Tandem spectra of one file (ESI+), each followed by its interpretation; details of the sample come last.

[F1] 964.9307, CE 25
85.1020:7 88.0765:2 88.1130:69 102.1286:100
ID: Ion formula probably C61H122NO6+. Likely class: Glycerolipids. Elutes at 17.7 min.
Peak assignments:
m/z 85.1020 C6H13+

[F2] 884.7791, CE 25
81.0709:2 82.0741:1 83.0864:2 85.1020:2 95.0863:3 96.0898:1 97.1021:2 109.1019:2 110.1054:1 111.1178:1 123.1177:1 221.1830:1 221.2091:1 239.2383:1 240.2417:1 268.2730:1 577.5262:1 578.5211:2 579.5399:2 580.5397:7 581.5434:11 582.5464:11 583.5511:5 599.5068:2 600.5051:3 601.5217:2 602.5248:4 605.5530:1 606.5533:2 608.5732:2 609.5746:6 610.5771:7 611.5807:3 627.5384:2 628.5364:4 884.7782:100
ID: Ion formula probably C55H104NaO6+. The selected precursor is its M+1 isotope peak. Elutes at 17.7 min.

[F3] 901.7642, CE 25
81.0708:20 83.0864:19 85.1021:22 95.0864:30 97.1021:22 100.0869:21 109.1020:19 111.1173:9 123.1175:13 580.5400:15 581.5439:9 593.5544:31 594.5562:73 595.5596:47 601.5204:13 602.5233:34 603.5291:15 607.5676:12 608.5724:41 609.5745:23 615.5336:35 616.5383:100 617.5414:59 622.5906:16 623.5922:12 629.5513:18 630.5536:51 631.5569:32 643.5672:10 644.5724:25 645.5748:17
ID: Composition C55H106KO6+; not identified further. This ion alone may not settle the call. The spectrum may be mixed. Elutes at 17.7 min.

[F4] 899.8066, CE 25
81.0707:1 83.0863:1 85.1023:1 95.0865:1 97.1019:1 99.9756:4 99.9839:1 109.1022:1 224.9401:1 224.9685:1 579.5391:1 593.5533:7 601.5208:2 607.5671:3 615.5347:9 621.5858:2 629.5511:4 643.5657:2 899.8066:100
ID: Ion formula probably C56H108NaO6+. Likely class: Glycerolipids. Elutes at 17.7 min.
Peak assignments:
m/z 81.0707 C6H9+
m/z 83.0863 C6H11+
m/z 85.1023 C6H13+
m/z 95.0865 C7H11+
m/z 97.1019 C7H13+
m/z 109.1022 C8H13+
m/z 601.5208 C37H70NaO4+
m/z 607.5671 C37H76NaO4+
m/z 629.5511 C39H74NaO4+
m/z 899.8066 C56H108NaO6+ precursor

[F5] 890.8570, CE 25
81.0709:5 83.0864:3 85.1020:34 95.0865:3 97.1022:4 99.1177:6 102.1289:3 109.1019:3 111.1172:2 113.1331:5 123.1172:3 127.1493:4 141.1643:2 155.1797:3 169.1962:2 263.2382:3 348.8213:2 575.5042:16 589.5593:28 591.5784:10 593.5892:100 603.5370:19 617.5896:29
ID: Composition C57H112NO5+; not identified further. Elutes at 17.7 min.

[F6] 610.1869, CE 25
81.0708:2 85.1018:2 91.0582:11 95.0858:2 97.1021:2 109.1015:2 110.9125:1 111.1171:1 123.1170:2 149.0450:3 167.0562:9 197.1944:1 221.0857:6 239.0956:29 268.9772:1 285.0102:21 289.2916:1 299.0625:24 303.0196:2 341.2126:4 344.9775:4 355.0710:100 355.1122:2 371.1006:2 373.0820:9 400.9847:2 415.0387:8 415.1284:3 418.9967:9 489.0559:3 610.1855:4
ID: Likely siloxane background ion. Elutes at 17.7 min.

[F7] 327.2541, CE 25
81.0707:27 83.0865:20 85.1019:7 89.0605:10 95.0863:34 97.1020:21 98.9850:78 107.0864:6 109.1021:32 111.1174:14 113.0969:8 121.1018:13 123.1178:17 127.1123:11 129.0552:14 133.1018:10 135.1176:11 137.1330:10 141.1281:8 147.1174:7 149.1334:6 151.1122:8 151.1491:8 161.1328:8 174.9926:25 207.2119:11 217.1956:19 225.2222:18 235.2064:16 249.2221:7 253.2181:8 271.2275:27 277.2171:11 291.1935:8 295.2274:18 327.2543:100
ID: Composition C19H35O4+; not identified further. A better scan would help confirm this. Elutes at 17.7 min.
Peak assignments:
m/z 81.0707 C6H9+
m/z 83.0865 C6H11+
m/z 85.1019 C6H13+
m/z 95.0863 C7H11+
m/z 97.1020 C7H13+
m/z 107.0864 C8H11+
m/z 109.1021 C8H13+
m/z 111.1174 C8H15+
m/z 113.0969 C7H13O+
m/z 121.1018 C9H13+
m/z 123.1178 C9H15+
m/z 127.1123 C8H15O+
m/z 129.0552 C6H9O3+
m/z 133.1018 C10H13+
m/z 135.1176 C10H15+
m/z 137.1330 C10H17+
m/z 141.1281 C9H17O+
m/z 147.1174 C11H15+
m/z 149.1334 C11H17+
m/z 151.1122 C10H15O+
m/z 151.1491 C11H19+
m/z 161.1328 C12H17+
m/z 207.2119 C15H27+
m/z 225.2222 C15H29O+
m/z 253.2181 C16H29O2+ (loss of C3H6O2)
m/z 327.2543 C19H35O4+ precursor

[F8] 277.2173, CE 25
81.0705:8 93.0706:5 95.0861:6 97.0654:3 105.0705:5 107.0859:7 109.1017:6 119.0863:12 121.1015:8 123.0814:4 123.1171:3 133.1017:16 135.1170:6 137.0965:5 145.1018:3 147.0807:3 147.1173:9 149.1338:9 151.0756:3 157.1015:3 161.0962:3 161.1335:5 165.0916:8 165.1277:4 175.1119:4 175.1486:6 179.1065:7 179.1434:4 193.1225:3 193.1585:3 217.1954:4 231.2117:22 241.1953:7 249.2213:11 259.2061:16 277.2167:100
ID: Losses from the precursor: CH2O2 to 231.2117. Low-mass fragments fit 161.1335 C12H17+, 149.1338 C11H17+, 145.1018 C11H13+, 133.1017 C10H13+, 123.0814 C8H11O+, 119.0863 C9H11+, 109.1017 C8H13+, 107.0859 C8H11+, 105.0705 C8H9+, 97.0654 C6H9O+, 95.0861 C7H11+, 93.0706 C7H9+, 81.0705 C6H9+. Elutes at 17.7 min.

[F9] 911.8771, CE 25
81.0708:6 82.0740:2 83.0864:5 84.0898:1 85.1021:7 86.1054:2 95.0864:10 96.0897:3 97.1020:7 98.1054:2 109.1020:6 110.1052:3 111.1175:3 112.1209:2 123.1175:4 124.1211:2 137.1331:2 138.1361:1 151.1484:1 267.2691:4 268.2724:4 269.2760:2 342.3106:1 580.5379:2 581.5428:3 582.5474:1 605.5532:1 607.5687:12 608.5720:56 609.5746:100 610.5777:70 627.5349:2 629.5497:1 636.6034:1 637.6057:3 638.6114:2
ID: Composition C56H115N2O6+; not identified further. This ion alone may not settle the call. Elutes at 17.8 min.

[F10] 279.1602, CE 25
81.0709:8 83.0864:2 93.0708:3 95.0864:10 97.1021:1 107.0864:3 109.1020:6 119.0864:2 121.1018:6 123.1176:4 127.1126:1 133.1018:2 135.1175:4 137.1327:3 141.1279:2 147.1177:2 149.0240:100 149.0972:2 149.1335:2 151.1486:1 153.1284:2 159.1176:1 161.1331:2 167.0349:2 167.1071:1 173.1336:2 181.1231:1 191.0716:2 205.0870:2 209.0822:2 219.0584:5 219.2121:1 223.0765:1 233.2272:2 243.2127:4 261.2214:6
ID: Ion C16H23O4+, likely [M+H]+ of C16H22O4; structure open. Likely class: Benzene and substituted derivatives. The spectrum may be mixed. Elutes at 17.8 min.
Peak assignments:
m/z 81.0709 C6H9+
m/z 95.0864 C7H11+
m/z 109.1020 C8H13+
m/z 121.1018 C9H13+
m/z 123.1176 C9H15+
m/z 149.0240 C8H5O3+
Structure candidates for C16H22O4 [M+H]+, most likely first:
Dibutyl phthalate, CCCCOC(=O)c1ccccc1C(=O)OCCCC: 0.30
Diisobutyl phthalate, CC(C)COC(=O)c1ccccc1C(=O)OCC(C)C: 0.06
other: 0.64

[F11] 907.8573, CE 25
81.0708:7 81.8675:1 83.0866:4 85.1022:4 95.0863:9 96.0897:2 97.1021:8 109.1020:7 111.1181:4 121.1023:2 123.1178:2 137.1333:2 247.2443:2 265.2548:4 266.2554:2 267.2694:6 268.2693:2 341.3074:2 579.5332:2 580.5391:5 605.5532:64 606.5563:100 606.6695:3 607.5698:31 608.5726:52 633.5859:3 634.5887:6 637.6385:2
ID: Composition C57H112NO6+; not identified further. The selected precursor is its M+1 isotope peak. Elutes at 17.8 min.

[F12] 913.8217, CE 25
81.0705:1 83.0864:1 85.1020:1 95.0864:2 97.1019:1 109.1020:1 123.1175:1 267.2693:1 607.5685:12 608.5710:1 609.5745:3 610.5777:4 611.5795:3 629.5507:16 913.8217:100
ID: Ion formula probably C57H110NaO6+. Elutes at 17.8 min.
Peak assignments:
m/z 81.0705 C6H9+
m/z 83.0864 C6H11+
m/z 85.1020 C6H13+
m/z 95.0864 C7H11+
m/z 97.1019 C7H13+
m/z 109.1020 C8H13+
m/z 607.5685 C37H76NaO4+
m/z 611.5795 C40H76NaO2+
m/z 629.5507 C39H74NaO4+
m/z 913.8217 C57H110NaO6+ precursor

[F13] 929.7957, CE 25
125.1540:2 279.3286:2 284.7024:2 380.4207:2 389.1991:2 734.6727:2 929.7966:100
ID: Composition C57H110KO6+; not identified further. This ion alone may not settle the call. Elutes at 17.8 min.

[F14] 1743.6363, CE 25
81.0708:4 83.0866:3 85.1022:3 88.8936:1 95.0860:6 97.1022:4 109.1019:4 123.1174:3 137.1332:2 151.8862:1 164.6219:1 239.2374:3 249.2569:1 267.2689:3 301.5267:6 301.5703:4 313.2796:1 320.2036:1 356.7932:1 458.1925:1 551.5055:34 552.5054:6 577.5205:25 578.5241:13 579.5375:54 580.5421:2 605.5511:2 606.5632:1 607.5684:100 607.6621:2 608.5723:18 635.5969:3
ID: Composition C110H216NO12+; not identified further. This ion alone may not settle the call. Much of the strong signal is not assigned to this ion. Elutes at 17.8 min.

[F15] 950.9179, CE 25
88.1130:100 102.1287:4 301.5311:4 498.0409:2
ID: Ion formula probably C60H120NO6+. A better scan would help confirm this. Elutes at 17.8 min.

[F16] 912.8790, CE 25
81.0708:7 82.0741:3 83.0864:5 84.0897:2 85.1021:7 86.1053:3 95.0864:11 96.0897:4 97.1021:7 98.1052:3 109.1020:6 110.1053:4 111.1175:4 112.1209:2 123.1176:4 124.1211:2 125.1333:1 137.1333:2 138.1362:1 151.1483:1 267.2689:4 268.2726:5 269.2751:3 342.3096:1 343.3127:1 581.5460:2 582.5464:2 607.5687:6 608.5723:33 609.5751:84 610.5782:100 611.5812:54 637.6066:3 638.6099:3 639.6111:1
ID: Low-mass fragments fit 109.1020 C8H13+, 97.1021 C7H13+, 95.0864 C7H11+, 85.1021 C6H13+, 83.0864 C6H11+, 81.0708 C6H9+. Elutes at 17.8 min.

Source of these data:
Organism or sample type: Mus musculus
Acquired on: Thermo Q Exactive Plus Orbitrap
Run details: genotype: LBP overexpression knock-in (LBP KI/KI); treatment: normal diet; material: liver; time: 16 weeks; method: positive mode, reversed phase C18; chromatography: Reversed phase; ACQUITY UPLC CSH C18 (100 x 2.1mm,1.7um)
Study: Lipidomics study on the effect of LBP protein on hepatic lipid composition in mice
